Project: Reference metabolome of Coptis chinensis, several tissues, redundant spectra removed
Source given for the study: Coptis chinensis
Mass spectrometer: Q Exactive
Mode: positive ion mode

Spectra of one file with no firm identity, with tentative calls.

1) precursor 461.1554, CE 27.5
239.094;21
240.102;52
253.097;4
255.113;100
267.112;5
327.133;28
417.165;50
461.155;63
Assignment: Formula candidates: C22H25N2O9+ (score 0.76, explains 100%). If right, neutral C22H24N2O9, [M+H]+. If C22H25N2O9+: fragment formulas: 417.165 C21H25N2O7+, 327.133 C18H19N2O4+, 267.112 C16H15N2O2+, 255.113 C15H15N2O2+, 253.097 C15H13N2O2+, 240.102 C15H14NO2+. Precursor loses CO2 to 417.165.

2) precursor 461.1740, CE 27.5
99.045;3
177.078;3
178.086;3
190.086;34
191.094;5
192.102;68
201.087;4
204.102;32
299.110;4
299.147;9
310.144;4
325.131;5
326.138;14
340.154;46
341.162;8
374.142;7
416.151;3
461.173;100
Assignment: Tentative composition C23H29N2O6S+. Confidence 0.58.
Peak formulas, by exact mass: 99.045 C5H7O2+ | 178.086 C10H12NO2+ | 190.086 C11H12NO2+ | 192.102 C11H14NO2+ | 201.087 C8H13N2O4+ | 204.102 C12H14NO2+ | 299.110 C18H19O2S+ | 299.147 C19H23OS+ | 310.144 C19H20NO3+ | 326.138 C19H20NO4+ | 340.154 C20H22NO4+ | 341.162 C20H23NO4+• | 374.142 C20H24NO4S+ | 461.173 C23H29N2O6S+ precursor

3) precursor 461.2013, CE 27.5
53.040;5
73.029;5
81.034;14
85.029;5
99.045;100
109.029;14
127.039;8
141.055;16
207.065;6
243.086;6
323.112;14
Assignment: Likely formula C21H32O11 ([M+H]+, ion C21H33O11+). Confidence 0.76.
Peak formulas, by exact mass: 53.040 C4H5+ | 73.029 C3H5O2+ | 81.034 C5H5O+ | 85.029 C4H5O2+ | 99.045 C5H7O2+ | 109.029 C6H5O2+ | 127.039 C6H7O3+ | 141.055 C7H9O3+ | 207.065 C11H11O4+ | 243.086 C11H15O6+

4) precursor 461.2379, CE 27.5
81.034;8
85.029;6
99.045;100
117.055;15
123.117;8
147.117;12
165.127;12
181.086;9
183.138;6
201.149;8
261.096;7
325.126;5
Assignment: Tentative composition C22H37O10+. Confidence 0.88.
Peak formulas, by exact mass: 81.034 C5H5O+ | 85.029 C4H5O2+ | 99.045 C5H7O2+ | 117.055 C5H9O3+ | 123.117 C9H15+ | 147.117 C11H15+ | 165.127 C11H17O+ | 181.086 C10H13O3+ | 183.138 C11H19O2+ | 201.149 C11H21O3+ | 261.096 C11H17O7+

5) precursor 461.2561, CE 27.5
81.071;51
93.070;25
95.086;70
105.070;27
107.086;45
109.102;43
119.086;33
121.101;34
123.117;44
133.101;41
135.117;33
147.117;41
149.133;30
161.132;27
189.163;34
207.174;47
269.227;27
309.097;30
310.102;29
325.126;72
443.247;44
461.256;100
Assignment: Precursor loses H2O to 443.247. Fragments with one fitting formula: 161.132 C12H17+, 149.133 C11H17+, 147.117 C11H15+, 135.117 C10H15+, 133.101 C10H13+, 123.117 C9H15+, 121.101 C9H13+, 119.086 C9H11+, 109.102 C8H13+, 107.086 C8H11+, 105.070 C8H9+, 95.086 C7H11+, 93.070 C7H9+, 81.071 C6H9+.

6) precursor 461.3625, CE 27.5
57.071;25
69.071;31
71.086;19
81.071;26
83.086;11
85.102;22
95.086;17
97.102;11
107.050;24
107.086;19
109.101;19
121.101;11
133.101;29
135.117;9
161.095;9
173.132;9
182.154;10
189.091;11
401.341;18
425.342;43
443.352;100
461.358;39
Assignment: Likely formula C29H48O4 ([M+H]+, ion C29H49O4+). Confidence 0.76.
Peak formulas, by exact mass: 57.071 C4H9+ | 69.071 C5H9+ | 71.086 C5H11+ | 81.071 C6H9+ | 83.086 C6H11+ | 85.102 C6H13+ | 95.086 C7H11+ | 97.102 C7H13+ | 107.050 C7H7O+ | 107.086 C8H11+ | 109.101 C8H13+ | 121.101 C9H13+ | 133.101 C10H13+ | 135.117 C10H15+ | 161.095 C11H13O+ | 173.132 C13H17+ | 189.091 C12H13O2+ | 401.341 C27H45O2+ | 425.342 C29H45O2+ | 443.352 C29H47O3+ | 461.358 C29H49O4+ precursor

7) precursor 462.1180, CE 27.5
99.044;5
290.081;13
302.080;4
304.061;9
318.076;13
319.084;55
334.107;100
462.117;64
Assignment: Tentative composition C25H20NO8+. Confidence 0.75.
Peak formulas, by exact mass: 99.044 C5H7O2+ | 290.081 C18H12NO3+ | 302.080 C19H12NO3+ | 304.061 C18H10NO4+ | 318.076 C19H12NO4+ | 319.084 C19H13NO4+• | 334.107 C20H16NO4+ | 462.117 C25H20NO8+ precursor

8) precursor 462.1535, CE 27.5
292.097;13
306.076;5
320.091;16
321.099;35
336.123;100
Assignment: Formula candidates: C26H24NO7+ (score 0.28, explains 100%).

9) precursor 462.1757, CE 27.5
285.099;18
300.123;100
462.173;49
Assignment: Likely formula C23H27NO9 ([M+H]+, ion C23H28NO9+). Confidence 0.87.
Peak formulas, by exact mass: 285.099 C16H15NO4+• | 300.123 C17H18NO4+ | 462.173 C23H28NO9+ precursor

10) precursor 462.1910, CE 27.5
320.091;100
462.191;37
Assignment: Tentative composition C27H28NO6+. Confidence 0.71.
Peak formulas, by exact mass: 320.091 C19H14NO4+ | 462.191 C27H28NO6+ precursor

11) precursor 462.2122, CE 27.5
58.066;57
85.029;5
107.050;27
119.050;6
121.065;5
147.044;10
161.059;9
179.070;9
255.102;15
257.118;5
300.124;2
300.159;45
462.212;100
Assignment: Tentative composition C24H32NO8+. Confidence 0.65.
Peak formulas, by exact mass: 58.066 C3H8N+ | 85.029 C4H5O2+ | 107.050 C7H7O+ | 119.050 C8H7O+ | 121.065 C8H9O+ | 147.044 C9H7O2+ | 161.059 C10H9O2+ | 179.070 C10H11O3+ | 255.102 C16H15O3+ | 257.118 C16H17O3+ | 300.124 C17H18NO4+ | 300.159 C18H22NO3+ | 462.212 C24H32NO8+ precursor

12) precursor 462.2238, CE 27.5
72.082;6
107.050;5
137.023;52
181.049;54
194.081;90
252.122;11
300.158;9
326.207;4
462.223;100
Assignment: Tentative composition C23H32N3O7+. Confidence 0.51.
Peak formulas, by exact mass: 72.082 C4H10N+ | 107.050 C7H7O+ | 137.023 C7H5O3+ | 181.049 C9H9O4+ | 194.081 C10H12NO3+ | 326.207 C16H28N3O4+ | 462.223 C23H32N3O7+ precursor

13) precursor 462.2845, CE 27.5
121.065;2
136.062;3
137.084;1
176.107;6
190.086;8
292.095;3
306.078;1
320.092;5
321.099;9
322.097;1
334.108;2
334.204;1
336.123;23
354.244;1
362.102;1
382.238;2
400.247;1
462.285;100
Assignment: Fragments with one fitting formula: 136.062 C5H6N5+, 121.065 C8H9O+.

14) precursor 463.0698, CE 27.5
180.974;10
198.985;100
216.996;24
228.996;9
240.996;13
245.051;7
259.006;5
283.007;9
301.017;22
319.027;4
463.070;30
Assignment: Formula candidates: C15H20NaO15+ (score 0.29, explains 95%). Precursor loses C6H10O5 to 301.017.

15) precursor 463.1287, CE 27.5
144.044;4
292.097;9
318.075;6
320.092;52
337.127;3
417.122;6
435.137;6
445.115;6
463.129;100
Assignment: Formula candidates: C20H23N4O7S+ (score 0.11, explains 68%).

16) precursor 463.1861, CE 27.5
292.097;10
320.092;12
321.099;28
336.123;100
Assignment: Formula candidates: C26H27N2O6+ (score 0.84, explains 89%). If right, neutral C26H26N2O6, [M+H]+. If C26H27N2O6+: fragment formulas: 336.123 C20H18NO4+, 320.092 C19H14NO4+, 292.097 C18H14NO3+.

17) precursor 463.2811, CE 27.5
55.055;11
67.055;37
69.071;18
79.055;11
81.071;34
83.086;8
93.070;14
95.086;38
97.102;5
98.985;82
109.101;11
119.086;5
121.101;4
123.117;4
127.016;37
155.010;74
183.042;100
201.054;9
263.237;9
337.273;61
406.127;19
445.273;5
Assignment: [M+H]+ of C23H43O7P; a weak lead is CCCCCC=CCC=CCCCCCCCC(=O)OCC(O)COP(=O)(O)OCC or something close to it. Class: Glycerophospholipids. Confidence 0.61.
Possible structures for C23H43O7P [M+H]+ (probability): CCCCCC=CCC=CCCCCCCCC(=O)OCC(O)COP(=O)(O)OCC 0.61 | CCCCCC=CCC=CCCCCCCCC(=O)OC(CO)COP(=O)(O)OCC (in silico) 0.03 | not listed 0.36
Peak formulas, by exact mass: 55.055 C4H7+ | 67.055 C5H7+ | 69.071 C5H9+ | 79.055 C6H7+ | 81.071 C6H9+ | 83.086 C6H11+ | 93.070 C7H9+ | 95.086 C7H11+ | 97.102 C7H13+ | 98.985 H4O4P+ | 109.101 C8H13+ | 119.086 C9H11+ | 121.101 C9H13+ | 123.117 C9H15+ | 127.016 C2H8O4P+ | 155.010 C3H8O5P+ | 183.042 C5H12O5P+ | 201.054 C12H9O3+ | 263.237 C18H31O+ | 337.273 C21H37O3+ | 445.273 C23H42O6P+

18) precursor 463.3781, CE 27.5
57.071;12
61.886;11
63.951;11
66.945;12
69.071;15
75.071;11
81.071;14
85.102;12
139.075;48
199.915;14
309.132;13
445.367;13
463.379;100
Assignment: Tentative composition C29H51O4+. Confidence 0.83.
Possible structures for C29H50O4 [M+H]+ (probability): 2-(2-hydroxyethoxy)ethyl pentacosa-10,12-diynoate, CCCCCCCCCCCCC#CC#CCCCCCCCCC(=O)OCCOCCO 0.07 | CCC(CCC(C)C1CCC2C3COC(=O)C4CC(O)C(O)CC4(C)C3CCC12C)C(C)C 0.05 | methyl 6-eicosanyl-2-hydroxy-4-methoxybenzoate, CCCCCCCCCCCCCCCCCCCCc1cc(OC)cc(O)c1C(=O)OC 0.04 | not listed 0.84
Peak formulas, by exact mass: 69.071 C5H9+ | 81.071 C6H9+ | 85.102 C6H13+ | 139.075 C8H11O2+ | 445.367 C29H49O3+ | 463.379 C29H51O4+ precursor

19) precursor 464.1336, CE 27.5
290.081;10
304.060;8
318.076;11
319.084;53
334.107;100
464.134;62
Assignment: Formula candidates: C25H22NO8+ (score 0.81, explains 100%). If C25H22NO8+: fragments: 334.107 C20H16NO4+, 318.076 C19H12NO4+, 304.060 C18H10NO4+, 290.081 C18H12NO3+. Precursor loses C6H10O4 to 318.076.

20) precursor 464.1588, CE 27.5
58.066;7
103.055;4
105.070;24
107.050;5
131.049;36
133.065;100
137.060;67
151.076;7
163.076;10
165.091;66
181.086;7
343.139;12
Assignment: Formula candidates: C19H30NO10S+ (score 0.89, explains 94%). If C19H30NO10S+: peaks explained: 343.139 C16H23O8+, 181.086 C10H13O3+, 165.091 C10H13O2+, 163.076 C10H11O2+, 151.076 C9H11O2+, 137.060 C8H9O2+, 133.065 C9H9O+, 131.049 C9H7O+, 107.050 C7H7O+, 105.070 C8H9+, 103.055 C8H7+.

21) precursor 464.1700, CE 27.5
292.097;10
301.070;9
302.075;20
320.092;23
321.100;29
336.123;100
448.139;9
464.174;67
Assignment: Formula candidates: C18H30N3O9S+ (score 0.35, explains 89%).

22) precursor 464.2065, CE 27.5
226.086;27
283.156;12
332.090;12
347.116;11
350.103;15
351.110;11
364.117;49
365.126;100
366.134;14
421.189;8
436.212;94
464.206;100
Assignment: Tentative composition C27H30NO6+. Confidence 0.64.
Peak formulas, by exact mass: 226.086 C14H12NO2+ | 283.156 C18H21NO2+• | 347.116 C21H17NO4+• | 350.103 C20H16NO5+ | 351.110 C20H17NO5+• | 364.117 C21H18NO5+ | 365.126 C21H19NO5+• | 366.134 C21H20NO5+ | 436.212 C26H30NO5+ | 464.206 C27H30NO6+ precursor
